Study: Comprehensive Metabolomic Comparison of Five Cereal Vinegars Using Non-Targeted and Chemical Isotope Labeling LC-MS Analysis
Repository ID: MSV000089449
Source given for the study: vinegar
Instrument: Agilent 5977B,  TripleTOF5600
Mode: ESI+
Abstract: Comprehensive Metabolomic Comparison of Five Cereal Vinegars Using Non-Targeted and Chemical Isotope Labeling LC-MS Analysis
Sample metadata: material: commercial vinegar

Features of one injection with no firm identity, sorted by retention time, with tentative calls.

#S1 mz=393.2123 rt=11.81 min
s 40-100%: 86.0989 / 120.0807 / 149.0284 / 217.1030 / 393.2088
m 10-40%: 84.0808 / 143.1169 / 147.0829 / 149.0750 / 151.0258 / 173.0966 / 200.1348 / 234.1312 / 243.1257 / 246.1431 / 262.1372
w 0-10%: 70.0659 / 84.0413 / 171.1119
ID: Ion formula C19H29N4O5+; adduct and structure open. A better scan would help confirm this.

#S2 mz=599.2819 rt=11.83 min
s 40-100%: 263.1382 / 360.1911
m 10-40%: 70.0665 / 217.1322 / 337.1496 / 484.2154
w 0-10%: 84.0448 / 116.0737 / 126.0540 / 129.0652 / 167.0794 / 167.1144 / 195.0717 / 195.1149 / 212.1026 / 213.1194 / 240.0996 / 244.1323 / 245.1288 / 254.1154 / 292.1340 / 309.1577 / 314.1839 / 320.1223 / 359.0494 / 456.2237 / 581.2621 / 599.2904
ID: Best ion formula, uncertain: C29H39N6O8+. Estimated probability 0.56.
Fragment ions: 245.1288 C14H17N2O2+; 337.1496 C15H21N4O5+; 456.2237 C23H30N5O5+; 599.2904 C29H39N6O8+ (precursor)

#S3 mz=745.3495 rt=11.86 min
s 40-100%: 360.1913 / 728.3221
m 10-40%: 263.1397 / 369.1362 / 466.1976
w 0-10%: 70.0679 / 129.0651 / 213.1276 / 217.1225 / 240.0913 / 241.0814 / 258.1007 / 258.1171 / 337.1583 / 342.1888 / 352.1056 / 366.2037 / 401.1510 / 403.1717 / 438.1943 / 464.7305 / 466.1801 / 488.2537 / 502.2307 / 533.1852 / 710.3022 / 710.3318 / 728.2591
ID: C34H49N8O11+; most likely C34H45N7O11 as [M+NH4]+. No structure assigned. Class: Polypeptides. Estimated probability 0.86.
Fragment ions: 263.1397 C14H19N2O3+; 466.1976 C25H28N3O6+; 728.3221 C34H46N7O11+ (NH3 lost)

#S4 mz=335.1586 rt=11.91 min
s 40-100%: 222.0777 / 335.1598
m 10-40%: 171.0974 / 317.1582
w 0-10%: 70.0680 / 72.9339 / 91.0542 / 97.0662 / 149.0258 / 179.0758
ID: C15H24N2NaO5+; most likely C15H24N2O5 as [M+Na]+. No structure assigned. Class: Carboxylic acids and derivatives. Another ion of the same compound would help confirm this. Estimated probability 0.88.
Fragment ions: 222.0777 C11H12NO4+; 335.1598 C15H24N2NaO5+ (precursor)

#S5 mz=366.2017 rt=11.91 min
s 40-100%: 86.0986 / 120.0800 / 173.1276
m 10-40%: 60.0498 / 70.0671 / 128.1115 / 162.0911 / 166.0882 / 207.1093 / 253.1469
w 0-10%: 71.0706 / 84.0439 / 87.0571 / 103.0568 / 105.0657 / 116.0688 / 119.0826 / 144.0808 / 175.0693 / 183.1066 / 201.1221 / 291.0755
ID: Tentatively Ser-Leu-Phe, CC(C)CC(NC(=O)C(N)CO)C(=O)NC(Cc1ccccc1)C(=O)O or a related isomer (C18H27N3O5, [M+H]+). Class: Polypeptides. Estimated probability 0.52.
Ranked candidates for C18H27N3O5 [M+H]+: Ser-Leu-Phe, CC(C)CC(NC(=O)C(N)CO)C(=O)NC(Cc1ccccc1)C(=O)O 26%; Ser-Ile-Phe, CCC(C)C(NC(=O)C(N)CO)C(=O)NC(Cc1ccccc1)C(=O)O 7%; other 67%
Fragment ions: 119.0826 C4H11N2O2+; 120.0800 C8H10N+; 144.0808 C10H10N+; 162.0911 C10H12NO+; 173.1276 C8H17N2O2+; 253.1469 C17H19NO+•

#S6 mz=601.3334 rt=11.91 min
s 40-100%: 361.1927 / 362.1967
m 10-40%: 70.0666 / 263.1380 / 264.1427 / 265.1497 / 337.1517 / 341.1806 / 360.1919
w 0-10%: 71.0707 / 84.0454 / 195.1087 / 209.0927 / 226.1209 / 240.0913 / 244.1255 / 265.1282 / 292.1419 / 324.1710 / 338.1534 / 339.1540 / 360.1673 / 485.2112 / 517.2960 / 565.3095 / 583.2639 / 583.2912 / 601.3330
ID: Best ion formula, uncertain: C30H45N6O7+. A better scan would help confirm this. Estimated probability 0.73.
Fragment ions: 244.1255 C5H18N5O6+; 265.1497 C9H21N4O5+; 337.1517 C15H21N4O5+; 360.1919 C19H26N3O4+; 361.1927 C23H25N2O2+; 601.3330 C30H45N6O7+ (precursor)

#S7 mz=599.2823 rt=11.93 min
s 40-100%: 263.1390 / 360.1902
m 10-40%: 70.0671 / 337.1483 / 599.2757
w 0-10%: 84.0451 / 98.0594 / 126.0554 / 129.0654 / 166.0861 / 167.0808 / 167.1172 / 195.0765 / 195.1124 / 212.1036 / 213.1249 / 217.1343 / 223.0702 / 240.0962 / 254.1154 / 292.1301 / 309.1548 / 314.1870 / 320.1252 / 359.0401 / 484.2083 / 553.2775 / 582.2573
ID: Best ion formula, uncertain: C29H39N6O8+. Estimated probability 0.56.
Fragment ions: 129.0654 C5H9N2O2+; 195.1124 C10H15N2O2+; 217.1343 C13H17N2O+; 263.1390 C14H19N2O3+; 292.1301 C14H18N3O4+; 337.1483 C10H21N6O7+

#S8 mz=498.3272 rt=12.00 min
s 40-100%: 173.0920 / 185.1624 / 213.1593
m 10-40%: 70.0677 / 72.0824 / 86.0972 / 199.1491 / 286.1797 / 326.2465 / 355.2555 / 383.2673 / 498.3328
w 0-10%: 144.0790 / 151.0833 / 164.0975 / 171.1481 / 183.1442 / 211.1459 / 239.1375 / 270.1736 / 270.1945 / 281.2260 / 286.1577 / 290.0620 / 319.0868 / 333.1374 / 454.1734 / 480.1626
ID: C24H44N5O6+; most likely C24H43N5O6 as [M+H]+. No structure assigned. Class: Polypeptides. Estimated probability 0.82.
Fragment ions: 86.0972 C5H12N+; 173.0920 C7H13N2O3+; 199.1491 C15H19+; 213.1593 C11H21N2O2+; 281.2260 C21H29+; 355.2555 C14H35N4O6+; 498.3328 C24H44N5O6+ (precursor)

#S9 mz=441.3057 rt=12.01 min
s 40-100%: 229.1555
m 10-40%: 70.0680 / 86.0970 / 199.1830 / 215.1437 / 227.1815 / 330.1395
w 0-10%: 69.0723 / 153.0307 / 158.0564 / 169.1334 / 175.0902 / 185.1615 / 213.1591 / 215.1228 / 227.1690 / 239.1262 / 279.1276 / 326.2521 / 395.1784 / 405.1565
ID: C22H41N4O5+; most likely C22H40N4O5 as [M+H]+. No structure assigned. Class: Polypeptides. A better scan would help confirm this. Estimated probability 0.92.
Fragment ions: 86.0970 C5H12N+; 153.0307 C6H5N2O3+; 158.0564 C5H8N3O3+; 169.1334 C9H17N2O+; 213.1591 C11H21N2O2+; 215.1437 C15H19O+; 229.1555 C11H21N2O3+

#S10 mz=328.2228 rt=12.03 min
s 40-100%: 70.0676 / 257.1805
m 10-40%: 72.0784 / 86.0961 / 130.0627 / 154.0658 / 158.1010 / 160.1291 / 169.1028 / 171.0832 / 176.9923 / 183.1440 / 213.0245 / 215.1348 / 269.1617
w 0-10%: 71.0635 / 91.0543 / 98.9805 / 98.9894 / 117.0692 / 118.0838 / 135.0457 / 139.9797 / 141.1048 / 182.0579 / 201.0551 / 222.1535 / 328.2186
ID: Best ion formula, uncertain: C16H30N3O4+. Much of the strong signal is not assigned to this ion.

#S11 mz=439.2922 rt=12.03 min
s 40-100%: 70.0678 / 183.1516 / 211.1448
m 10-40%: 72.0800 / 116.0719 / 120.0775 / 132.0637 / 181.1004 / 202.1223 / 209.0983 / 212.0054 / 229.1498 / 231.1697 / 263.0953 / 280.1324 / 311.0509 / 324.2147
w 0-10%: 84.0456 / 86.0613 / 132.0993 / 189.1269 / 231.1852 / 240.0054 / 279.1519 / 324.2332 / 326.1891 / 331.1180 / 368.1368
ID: Low-mass fragments fit 116.0719 C5H10NO2+, 72.0800 C4H10N+.

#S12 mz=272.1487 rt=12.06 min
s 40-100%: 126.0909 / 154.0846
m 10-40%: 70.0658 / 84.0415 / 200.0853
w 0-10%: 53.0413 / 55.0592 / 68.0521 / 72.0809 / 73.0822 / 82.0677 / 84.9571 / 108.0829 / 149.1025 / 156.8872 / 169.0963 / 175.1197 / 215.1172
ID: Precursor loses C6H10O4 to 126.0909. Low-mass fragments fit 70.0658 C4H8N+.

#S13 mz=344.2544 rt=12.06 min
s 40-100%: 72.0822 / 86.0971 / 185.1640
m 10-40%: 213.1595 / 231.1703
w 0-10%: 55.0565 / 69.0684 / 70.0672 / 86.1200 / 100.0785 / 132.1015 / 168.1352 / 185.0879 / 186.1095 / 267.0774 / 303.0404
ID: Tentatively Val-Leu-Ile, CCC(C)C(NC(=O)C(CC(C)C)NC(=O)C(N)C(C)C)C(=O)O or a related isomer (C17H33N3O4, [M+H]+). Class: Polypeptides. Estimated probability 0.52.
Ranked candidates for C17H33N3O4 [M+H]+: Val-Ile-Ile, CCC(C)C(NC(=O)C(NC(=O)C(N)C(C)C)C(C)CC)C(=O)O 6%; Val-Ile-Leu, CCC(C)C(NC(=O)C(N)C(C)C)C(=O)NC(CC(C)C)C(=O)O 4%; Val-Leu-Ile, CCC(C)C(NC(=O)C(CC(C)C)NC(=O)C(N)C(C)C)C(=O)O 3%; other 87%
Fragment ions: 86.0971 C5H12N+; 185.1640 C10H21N2O+; 213.1595 C11H21N2O2+; 231.1703 C11H23N2O3+

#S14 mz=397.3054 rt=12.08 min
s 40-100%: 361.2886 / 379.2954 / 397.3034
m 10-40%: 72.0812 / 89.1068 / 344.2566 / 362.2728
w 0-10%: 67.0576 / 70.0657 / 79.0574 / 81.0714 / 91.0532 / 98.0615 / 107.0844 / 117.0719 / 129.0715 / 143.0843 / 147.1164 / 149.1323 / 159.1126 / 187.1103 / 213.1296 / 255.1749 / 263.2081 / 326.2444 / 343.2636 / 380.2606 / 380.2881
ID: Precursor loses H2O to 379.2954. Low-mass fragments fit 149.1323 C11H17+, 147.1164 C11H15+, 89.1068 C4H13N2+, 72.0812 C4H10N+.

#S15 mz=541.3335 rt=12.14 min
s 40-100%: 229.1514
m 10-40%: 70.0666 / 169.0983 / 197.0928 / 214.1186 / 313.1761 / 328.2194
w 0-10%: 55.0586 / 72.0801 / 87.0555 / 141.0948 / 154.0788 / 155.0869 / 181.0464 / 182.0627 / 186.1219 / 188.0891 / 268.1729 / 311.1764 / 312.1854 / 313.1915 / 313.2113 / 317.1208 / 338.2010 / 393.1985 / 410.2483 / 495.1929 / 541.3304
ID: C25H45N6O7+; most likely C25H44N6O7 as [M+H]+. No structure assigned.
